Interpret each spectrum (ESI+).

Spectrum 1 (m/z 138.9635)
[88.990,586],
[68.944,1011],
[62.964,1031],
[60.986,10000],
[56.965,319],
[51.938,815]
Likely inorganic or metal-containing ion. This scan alone may not settle the call. It comes off at 0.1 min.

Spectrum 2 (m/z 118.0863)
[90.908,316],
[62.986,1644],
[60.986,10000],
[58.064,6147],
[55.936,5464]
Best ion formula, uncertain: C5H12NO2+. Much of the strong signal is not assigned to this ion. It comes off at 0.1 min.

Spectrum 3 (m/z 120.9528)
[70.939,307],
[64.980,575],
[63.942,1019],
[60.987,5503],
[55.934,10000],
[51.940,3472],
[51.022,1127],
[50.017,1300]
Likely inorganic or metal-containing ion. It comes off at 0.2 min.

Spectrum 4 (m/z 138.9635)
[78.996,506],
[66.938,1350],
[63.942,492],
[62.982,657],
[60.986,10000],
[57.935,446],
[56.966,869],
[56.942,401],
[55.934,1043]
Likely inorganic or metal-containing ion. It comes off at 0.3 min.

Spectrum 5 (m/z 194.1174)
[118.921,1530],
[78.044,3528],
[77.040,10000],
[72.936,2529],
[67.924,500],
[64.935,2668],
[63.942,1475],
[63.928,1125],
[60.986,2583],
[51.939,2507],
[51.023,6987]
Ion formula C11H16NO2+; adduct and structure open. Much of the strong signal is not assigned to this ion. It comes off at 0.3 min.

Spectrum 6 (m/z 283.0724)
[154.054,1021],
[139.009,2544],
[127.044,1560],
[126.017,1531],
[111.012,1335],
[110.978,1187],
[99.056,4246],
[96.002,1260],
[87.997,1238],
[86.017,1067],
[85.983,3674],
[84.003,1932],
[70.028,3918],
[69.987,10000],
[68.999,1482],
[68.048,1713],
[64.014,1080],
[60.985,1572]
Candidate ion formulas, none certain: C12H15N2O4S+ (92% of fragment height). Low-mass fragments fit 99.056 C4H7N2O+, 70.028 C3H4NO+. It comes off at 0.4 min.

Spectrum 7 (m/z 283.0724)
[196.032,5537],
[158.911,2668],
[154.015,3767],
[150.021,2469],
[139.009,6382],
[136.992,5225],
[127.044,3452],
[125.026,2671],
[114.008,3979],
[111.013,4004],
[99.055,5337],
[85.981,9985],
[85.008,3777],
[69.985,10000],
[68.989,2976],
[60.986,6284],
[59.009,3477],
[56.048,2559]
Low-mass fragments fit 56.048 C3H6N+. It comes off at 0.4 min.

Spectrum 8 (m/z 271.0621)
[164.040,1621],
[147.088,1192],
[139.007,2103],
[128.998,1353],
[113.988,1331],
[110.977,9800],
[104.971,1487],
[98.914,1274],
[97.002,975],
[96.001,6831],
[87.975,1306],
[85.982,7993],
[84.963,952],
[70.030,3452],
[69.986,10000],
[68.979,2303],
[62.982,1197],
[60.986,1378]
Low-mass fragments fit 70.030 C3H4NO+. It comes off at 0.4 min.

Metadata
Sample origin: Antarctic bacteria
Mass spectrometer: Agilent QTOF
Study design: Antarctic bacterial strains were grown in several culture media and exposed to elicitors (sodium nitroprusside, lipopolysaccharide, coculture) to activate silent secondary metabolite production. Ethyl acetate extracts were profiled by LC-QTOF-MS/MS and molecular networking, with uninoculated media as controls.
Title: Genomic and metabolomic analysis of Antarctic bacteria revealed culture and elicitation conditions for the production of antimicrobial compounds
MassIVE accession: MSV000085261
